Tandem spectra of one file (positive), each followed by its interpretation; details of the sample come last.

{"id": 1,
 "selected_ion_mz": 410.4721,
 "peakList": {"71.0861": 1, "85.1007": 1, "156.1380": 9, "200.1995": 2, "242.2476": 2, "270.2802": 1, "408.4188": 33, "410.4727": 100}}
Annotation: Ion formula probably C28H60N+. This scan alone may not settle the call. Observed at 662 s.

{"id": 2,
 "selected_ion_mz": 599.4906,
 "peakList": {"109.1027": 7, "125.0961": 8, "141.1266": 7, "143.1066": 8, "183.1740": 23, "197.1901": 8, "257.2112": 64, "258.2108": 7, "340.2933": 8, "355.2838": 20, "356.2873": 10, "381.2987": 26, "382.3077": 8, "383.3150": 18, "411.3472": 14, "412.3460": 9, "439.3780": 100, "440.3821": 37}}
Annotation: Ion formula probably C35H67O7+. Observed at 663 s.
Peaks:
439.3780 = C27H51O4+ (C8H16O3 lost)
411.3472 = C25H47O4+ (C10H20O3 lost)
257.2112 = C15H29O3+
197.1901 = C13H25O+
183.1740 = C12H23O+
143.1066 = C8H15O2+
125.0961 = C8H13O+

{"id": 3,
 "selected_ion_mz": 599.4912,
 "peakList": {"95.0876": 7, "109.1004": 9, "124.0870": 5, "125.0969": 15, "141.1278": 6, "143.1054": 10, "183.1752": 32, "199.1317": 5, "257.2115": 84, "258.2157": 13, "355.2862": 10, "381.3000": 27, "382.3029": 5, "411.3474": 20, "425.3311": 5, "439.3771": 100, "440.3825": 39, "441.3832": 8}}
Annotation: The ion is C35H67O7+. Class: Glycerolipids. Estimated probability 0.93. Observed at 664 s.
Peaks:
411.3474 = C25H47O4+ (C10H20O3 lost)
381.3000 = C23H41O4+
257.2115 = C15H29O3+
183.1752 = C12H23O+
141.1278 = C9H17O+
125.0969 = C8H13O+
109.1004 = C8H13+

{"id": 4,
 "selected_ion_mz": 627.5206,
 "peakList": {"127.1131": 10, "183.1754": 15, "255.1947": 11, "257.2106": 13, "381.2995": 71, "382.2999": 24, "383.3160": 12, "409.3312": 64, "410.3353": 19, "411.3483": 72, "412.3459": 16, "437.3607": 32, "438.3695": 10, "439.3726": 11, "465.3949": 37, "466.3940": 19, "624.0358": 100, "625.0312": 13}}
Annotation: Ion formula probably C37H71O7+. This scan alone may not settle the call. Observed at 670 s.

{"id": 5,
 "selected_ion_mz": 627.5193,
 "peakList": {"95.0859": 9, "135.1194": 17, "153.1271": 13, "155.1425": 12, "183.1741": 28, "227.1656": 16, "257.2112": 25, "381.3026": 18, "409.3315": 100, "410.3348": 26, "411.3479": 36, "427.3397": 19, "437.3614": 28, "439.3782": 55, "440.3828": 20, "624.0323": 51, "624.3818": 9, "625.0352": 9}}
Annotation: Ion formula probably C37H71O7+. Observed at 672 s.
Peaks:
439.3782 = C27H51O4+ (C10H20O3 lost)
411.3479 = C25H47O4+
409.3315 = C25H45O4+
257.2112 = C15H29O3+
227.1656 = C13H23O3+
183.1741 = C12H23O+
155.1425 = C10H19O+
153.1271 = C10H17O+
95.0859 = C7H11+

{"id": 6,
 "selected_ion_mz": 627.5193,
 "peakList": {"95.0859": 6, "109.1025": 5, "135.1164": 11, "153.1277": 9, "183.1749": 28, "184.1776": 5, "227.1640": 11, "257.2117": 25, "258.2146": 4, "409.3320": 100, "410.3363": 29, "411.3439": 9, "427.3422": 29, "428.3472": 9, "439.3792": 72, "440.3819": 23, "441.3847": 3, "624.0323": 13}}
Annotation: Ion formula probably C37H71O7+. Observed at 675 s.
Peaks:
439.3792 = C27H51O4+ (C10H20O3 lost)
427.3422 = C25H47O5+
409.3320 = C25H45O4+
257.2117 = C15H29O3+
227.1640 = C13H23O3+
183.1749 = C12H23O+
153.1277 = C10H17O+
135.1164 = C10H15+
95.0859 = C7H11+

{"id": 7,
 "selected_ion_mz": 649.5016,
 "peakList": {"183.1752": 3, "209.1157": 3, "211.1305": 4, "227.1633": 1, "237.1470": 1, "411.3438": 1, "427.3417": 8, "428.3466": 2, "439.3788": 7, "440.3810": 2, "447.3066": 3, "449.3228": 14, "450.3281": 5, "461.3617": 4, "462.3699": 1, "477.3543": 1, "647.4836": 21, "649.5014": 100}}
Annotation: Ion formula probably C37H70NaO7+. This ion alone may not settle the call. Observed at 677 s.

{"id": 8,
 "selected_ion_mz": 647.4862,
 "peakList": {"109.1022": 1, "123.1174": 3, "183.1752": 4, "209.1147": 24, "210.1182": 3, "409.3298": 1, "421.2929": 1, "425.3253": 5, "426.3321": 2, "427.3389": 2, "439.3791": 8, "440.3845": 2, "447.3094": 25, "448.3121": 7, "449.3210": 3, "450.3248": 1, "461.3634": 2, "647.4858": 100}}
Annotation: Ion formula probably C37H68NaO7+. Observed at 683 s.
Peaks:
647.4858 = precursor
461.3634 = C29H49O4+ (C8H19NaO3 lost)
447.3094 = C25H44NaO5+
439.3791 = C27H51O4+
425.3253 = C23H46NaO5+
409.3298 = C23H46NaO4+
209.1147 = C10H18NaO3+
183.1752 = C12H23O+
123.1174 = C9H15+
109.1022 = C8H13+

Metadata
Source given for the study: food metagenome
Acquired on: maXis
Study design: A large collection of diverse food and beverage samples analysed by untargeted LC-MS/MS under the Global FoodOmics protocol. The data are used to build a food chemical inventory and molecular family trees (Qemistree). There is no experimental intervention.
Sample metadata: material: coconut flour
Title: GFOP - subsets - Qemistree
